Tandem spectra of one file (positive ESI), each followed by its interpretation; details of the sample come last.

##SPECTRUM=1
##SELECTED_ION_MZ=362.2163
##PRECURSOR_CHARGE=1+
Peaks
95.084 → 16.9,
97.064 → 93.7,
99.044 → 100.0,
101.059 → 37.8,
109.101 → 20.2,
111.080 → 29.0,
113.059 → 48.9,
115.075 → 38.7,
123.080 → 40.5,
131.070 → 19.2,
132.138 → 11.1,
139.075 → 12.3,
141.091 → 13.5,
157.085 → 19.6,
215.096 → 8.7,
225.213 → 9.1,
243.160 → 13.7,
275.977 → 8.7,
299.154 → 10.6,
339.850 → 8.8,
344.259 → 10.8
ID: Ion C17H32NO7+, likely [M+NH4]+ of C17H28O7; structure open. Retention 10.0 min.
Assigned peaks: 95.084 C7H11+ | 97.064 C6H9O+ | 99.044 C5H7O2+ | 101.059 C5H9O2+ | 109.101 C8H13+ | 111.080 C7H11O+ | 113.059 C6H9O2+ | 115.075 C6H11O2+ | 123.080 C8H11O+ | 131.070 C6H11O3+ | 139.075 C8H11O2+ | 141.091 C8H13O2+ | 157.085 C8H13O3+ | 243.160 C16H21NO+•

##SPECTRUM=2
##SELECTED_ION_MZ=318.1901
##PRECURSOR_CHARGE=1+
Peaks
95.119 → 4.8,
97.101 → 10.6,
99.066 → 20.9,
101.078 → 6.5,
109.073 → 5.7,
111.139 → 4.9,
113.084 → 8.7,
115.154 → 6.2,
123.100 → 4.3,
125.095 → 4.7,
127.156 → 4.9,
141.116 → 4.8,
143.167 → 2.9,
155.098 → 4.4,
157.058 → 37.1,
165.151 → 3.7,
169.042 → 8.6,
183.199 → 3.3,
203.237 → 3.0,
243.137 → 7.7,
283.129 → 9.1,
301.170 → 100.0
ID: Tentative composition C15H28NO6+. This scan alone may not settle the call. Retention 10.1 min.

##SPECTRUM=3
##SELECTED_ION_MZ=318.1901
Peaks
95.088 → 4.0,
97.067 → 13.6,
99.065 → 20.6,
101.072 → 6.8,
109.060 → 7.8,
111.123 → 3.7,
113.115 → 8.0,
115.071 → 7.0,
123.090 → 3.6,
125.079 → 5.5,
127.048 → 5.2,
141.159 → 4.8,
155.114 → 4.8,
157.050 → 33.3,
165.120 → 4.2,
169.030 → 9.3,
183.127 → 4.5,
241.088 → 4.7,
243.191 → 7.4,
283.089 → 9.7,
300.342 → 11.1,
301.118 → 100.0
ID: The ion is C15H28NO6+. This scan alone may not settle the call. Some main peaks are unassigned, so the spectrum may be mixed. Retention 10.2 min.

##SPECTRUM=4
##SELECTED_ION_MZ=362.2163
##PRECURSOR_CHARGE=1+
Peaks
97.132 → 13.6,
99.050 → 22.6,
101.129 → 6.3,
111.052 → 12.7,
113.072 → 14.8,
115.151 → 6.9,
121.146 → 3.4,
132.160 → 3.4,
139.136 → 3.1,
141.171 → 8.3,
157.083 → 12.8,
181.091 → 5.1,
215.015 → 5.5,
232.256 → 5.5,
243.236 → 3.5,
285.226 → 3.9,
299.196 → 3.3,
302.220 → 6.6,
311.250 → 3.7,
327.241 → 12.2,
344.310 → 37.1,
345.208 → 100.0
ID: The ion is C17H32NO7+. This scan alone may not settle the call. Retention 10.0 min.

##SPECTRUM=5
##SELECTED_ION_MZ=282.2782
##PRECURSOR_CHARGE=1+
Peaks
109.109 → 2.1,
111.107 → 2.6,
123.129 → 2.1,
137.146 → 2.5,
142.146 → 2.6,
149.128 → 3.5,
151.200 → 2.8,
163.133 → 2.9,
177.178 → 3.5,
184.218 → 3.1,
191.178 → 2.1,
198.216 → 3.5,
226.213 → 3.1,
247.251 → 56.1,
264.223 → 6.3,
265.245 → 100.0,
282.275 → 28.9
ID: The ion is C18H36NO+. Some main peaks are unassigned, so the spectrum may be mixed. Retention 10.0 min.

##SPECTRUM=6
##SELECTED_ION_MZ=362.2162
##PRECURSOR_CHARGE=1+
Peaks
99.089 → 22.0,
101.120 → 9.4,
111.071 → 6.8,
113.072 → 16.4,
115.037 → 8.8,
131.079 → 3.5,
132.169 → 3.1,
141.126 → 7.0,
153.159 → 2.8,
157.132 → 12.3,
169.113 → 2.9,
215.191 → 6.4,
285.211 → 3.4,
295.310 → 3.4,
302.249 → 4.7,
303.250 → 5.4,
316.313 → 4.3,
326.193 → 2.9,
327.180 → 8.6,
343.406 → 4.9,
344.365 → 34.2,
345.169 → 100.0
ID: The ion is C17H32NO7+. This scan alone may not settle the call. Retention 10.2 min.

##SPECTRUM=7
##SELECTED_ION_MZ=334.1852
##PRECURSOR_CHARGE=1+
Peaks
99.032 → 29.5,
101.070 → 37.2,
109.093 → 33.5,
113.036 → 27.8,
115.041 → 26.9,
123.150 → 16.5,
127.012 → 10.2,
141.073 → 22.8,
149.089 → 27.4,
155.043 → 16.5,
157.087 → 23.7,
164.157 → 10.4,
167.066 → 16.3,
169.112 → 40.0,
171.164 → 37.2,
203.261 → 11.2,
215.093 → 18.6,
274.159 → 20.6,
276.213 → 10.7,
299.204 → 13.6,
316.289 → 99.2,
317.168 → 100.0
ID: Tentative composition C15H28NO7+. This scan alone may not settle the call. Retention 10.0 min.

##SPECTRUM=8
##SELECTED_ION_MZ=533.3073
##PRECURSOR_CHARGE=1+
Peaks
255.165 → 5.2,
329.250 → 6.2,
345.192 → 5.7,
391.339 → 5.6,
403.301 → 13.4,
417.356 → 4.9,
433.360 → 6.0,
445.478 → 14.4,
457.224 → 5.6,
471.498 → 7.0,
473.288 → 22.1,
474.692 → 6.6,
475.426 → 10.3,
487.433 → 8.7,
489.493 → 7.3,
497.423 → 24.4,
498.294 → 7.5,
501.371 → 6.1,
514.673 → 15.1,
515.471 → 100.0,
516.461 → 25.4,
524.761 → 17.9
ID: Tentative composition C30H45O8+. This scan alone may not settle the call. Retention 9.6 min.

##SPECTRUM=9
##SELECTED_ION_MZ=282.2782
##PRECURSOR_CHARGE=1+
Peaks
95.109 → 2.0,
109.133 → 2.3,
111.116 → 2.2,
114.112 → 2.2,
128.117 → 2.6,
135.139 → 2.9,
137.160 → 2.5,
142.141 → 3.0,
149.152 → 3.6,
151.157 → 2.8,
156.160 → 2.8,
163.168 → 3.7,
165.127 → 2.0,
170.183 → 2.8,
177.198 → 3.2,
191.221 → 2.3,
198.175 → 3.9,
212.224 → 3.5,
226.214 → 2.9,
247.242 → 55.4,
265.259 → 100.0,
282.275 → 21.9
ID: Tentative composition C18H36NO+. Some main peaks are unassigned, so the spectrum may be mixed. Retention 9.6 min.

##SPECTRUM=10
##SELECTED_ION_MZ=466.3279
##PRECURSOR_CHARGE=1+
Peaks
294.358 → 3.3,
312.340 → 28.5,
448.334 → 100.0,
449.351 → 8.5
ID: The ion is C23H49NO6P+. This scan alone may not settle the call. Some main peaks are unassigned, so the spectrum may be mixed. Retention 10.1 min.

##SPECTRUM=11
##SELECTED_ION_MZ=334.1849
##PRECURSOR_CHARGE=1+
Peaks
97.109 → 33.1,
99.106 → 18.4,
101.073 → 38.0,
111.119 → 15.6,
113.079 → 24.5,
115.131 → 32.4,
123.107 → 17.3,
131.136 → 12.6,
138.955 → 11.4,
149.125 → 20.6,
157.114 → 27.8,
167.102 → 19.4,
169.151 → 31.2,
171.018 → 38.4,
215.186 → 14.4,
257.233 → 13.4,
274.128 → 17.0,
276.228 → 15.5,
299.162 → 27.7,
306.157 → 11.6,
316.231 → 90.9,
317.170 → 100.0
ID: The ion is C15H28NO7+. This scan alone may not settle the call. Retention 10.2 min.

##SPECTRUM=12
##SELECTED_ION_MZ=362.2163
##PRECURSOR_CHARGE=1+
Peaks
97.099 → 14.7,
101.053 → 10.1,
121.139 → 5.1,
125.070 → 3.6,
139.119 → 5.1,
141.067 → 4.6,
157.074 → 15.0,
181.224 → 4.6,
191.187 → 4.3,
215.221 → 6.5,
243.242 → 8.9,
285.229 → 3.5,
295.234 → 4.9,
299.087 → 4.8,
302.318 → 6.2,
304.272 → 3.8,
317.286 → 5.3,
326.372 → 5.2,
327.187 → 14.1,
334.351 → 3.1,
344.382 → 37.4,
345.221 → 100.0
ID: The ion is C17H32NO7+. This scan alone may not settle the call. Retention 9.5 min.

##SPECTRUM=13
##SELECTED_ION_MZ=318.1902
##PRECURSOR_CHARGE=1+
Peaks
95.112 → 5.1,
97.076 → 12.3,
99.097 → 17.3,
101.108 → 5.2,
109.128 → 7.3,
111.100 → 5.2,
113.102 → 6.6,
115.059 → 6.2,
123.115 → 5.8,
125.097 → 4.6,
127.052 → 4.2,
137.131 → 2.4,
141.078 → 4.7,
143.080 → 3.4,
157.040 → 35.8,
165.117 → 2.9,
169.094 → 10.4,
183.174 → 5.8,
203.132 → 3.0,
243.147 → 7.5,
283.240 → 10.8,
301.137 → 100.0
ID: The ion is C15H28NO6+. This scan alone may not settle the call. Some main peaks are unassigned, so the spectrum may be mixed. Retention 9.9 min.

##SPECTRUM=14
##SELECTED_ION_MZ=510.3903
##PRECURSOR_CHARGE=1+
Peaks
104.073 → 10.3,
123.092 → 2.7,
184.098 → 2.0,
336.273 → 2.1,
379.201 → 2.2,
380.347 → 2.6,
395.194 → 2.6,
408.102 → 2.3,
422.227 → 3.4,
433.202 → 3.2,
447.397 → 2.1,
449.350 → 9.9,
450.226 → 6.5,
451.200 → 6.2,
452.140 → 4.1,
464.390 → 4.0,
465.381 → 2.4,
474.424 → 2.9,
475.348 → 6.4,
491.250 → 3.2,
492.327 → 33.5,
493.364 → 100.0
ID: Tentative composition C26H57NO6P+. Retention 10.2 min.
Assigned peaks: 493.364 C26H54O6P+

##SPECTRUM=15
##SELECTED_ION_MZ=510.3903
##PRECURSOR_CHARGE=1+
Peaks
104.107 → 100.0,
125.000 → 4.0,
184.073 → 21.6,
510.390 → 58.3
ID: Probably LPC O-18:0, C26H56NO6P, as [M+H]+. Retention 10.2 min.
Assigned peaks: 104.107 C5H14NO+ | 125.000 C2H6O4P+ | 184.073 C5H15NO4P+ | 510.390 precursor

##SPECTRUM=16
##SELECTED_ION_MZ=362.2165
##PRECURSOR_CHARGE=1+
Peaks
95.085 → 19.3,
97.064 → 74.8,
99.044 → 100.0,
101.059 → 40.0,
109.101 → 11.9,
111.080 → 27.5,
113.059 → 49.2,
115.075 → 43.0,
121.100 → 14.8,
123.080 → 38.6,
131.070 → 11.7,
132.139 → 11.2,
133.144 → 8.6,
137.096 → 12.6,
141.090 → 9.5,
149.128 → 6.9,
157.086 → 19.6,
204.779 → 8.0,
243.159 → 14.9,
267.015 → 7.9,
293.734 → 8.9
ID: Ion C17H32NO7+, likely [M+NH4]+ of C17H28O7; structure open. Retention 9.7 min.
Assigned peaks: 95.085 C7H11+ | 97.064 C6H9O+ | 99.044 C5H7O2+ | 101.059 C5H9O2+ | 109.101 C8H13+ | 111.080 C7H11O+ | 113.059 C6H9O2+ | 115.075 C6H11O2+ | 121.100 C9H13+ | 123.080 C8H11O+ | 131.070 C6H11O3+ | 137.096 C9H13O+ | 141.090 C8H13O2+ | 157.086 C8H13O3+ | 243.159 C13H23O4+

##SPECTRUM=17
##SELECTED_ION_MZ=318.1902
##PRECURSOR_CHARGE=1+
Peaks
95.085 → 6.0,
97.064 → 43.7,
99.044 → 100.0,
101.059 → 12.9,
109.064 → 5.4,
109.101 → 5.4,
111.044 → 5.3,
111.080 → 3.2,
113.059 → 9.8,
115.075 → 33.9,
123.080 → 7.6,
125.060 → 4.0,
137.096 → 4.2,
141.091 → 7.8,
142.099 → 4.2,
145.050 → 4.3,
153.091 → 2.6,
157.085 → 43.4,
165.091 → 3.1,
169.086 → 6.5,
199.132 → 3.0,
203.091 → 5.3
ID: Ion C15H28NO6+, likely [M+NH4]+ of C15H24O6; structure open. Retention 9.9 min.
Assigned peaks: 95.085 C7H11+ | 97.064 C6H9O+ | 99.044 C5H7O2+ | 101.059 C5H9O2+ | 109.064 C7H9O+ | 109.101 C8H13+ | 111.044 C6H7O2+ | 113.059 C6H9O2+ | 115.075 C6H11O2+ | 123.080 C8H11O+ | 125.060 C7H9O2+ | 137.096 C9H13O+ | 141.091 C8H13O2+ | 145.050 C6H9O4+ | 157.085 C8H13O3+ | 169.086 C9H13O3+ | 203.091 C9H15O5+
Chance of each structure for C15H24O6 [M+NH4]+: 11% CC=COC1C(C2COC(C)(C)O2)OC2OC(C)(C)OC21 | 89% other

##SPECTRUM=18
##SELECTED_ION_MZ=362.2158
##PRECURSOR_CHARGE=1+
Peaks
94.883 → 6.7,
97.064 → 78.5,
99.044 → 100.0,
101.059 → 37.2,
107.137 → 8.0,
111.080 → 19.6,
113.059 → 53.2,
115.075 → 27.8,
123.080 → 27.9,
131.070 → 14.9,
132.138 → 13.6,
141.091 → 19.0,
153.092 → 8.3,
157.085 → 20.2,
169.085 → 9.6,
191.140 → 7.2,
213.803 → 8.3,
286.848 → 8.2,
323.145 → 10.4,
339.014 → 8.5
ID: Ion C17H32NO7+, likely [M+NH4]+ of C17H28O7; structure open. Retention 10.3 min.
Assigned peaks: 97.064 C6H9O+ | 99.044 C5H7O2+ | 101.059 C5H9O2+ | 111.080 C7H11O+ | 113.059 C6H9O2+ | 115.075 C6H11O2+ | 123.080 C8H11O+ | 131.070 C6H11O3+ | 141.091 C8H13O2+ | 157.085 C8H13O3+ | 169.085 C9H13O3+

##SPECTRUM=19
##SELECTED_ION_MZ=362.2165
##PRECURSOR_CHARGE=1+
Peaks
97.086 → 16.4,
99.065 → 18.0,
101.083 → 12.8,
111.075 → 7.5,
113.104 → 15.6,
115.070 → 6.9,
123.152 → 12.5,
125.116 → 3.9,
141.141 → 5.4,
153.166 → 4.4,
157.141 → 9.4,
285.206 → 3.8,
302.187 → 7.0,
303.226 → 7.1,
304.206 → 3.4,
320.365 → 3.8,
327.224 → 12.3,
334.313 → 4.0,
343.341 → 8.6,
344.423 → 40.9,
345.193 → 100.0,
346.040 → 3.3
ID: The ion is C17H32NO7+. This scan alone may not settle the call. Retention 9.7 min.

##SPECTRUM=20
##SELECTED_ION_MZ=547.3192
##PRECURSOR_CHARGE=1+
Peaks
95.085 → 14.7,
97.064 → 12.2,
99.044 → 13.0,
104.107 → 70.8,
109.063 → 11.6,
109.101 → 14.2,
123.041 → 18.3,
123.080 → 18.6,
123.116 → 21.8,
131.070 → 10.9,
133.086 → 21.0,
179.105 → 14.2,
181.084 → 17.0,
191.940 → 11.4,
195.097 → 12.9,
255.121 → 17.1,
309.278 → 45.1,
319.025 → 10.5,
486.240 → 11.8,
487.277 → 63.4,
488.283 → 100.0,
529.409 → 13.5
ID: Fragments with one fitting formula: 133.086 C6H13O3+, 131.070 C6H11O3+, 123.116 C9H15+, 123.080 C8H11O+, 109.101 C8H13+, 104.107 C5H14NO+, 99.044 C5H7O2+, 95.085 C7H11+. Commonly read as 133.086 (polyethylene glycol unit), 104.107 (choline), though other structures fit. Retention 9.7 min.

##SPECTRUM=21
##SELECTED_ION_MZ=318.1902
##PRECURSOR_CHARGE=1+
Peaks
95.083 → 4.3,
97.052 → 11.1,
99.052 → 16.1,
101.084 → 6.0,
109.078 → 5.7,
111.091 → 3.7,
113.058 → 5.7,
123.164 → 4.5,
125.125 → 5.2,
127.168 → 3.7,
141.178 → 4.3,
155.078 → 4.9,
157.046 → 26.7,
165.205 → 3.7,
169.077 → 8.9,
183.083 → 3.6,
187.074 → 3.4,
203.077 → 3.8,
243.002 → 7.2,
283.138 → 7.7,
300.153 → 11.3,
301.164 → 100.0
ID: Tentative composition C15H28NO6+. This scan alone may not settle the call. Retention 9.6 min.
Assigned peaks: 301.164 C15H25O6+

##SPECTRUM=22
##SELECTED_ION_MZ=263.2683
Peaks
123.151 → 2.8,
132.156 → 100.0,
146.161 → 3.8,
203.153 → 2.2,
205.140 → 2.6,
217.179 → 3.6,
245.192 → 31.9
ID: Tentative composition C14H35N2O2+. This scan alone may not settle the call. Some main peaks are unassigned, so the spectrum may be mixed. Retention 10.3 min.

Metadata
Sample origin: Homo sapiens
Mass spectrometer: LTQ Velos ETD
Study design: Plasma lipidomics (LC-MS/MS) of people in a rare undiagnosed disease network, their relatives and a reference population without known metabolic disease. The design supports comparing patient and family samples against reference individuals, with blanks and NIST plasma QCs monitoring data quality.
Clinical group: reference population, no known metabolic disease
Material: blood plasma
Method: LC-MS/MS lipidomics positive mode
Title: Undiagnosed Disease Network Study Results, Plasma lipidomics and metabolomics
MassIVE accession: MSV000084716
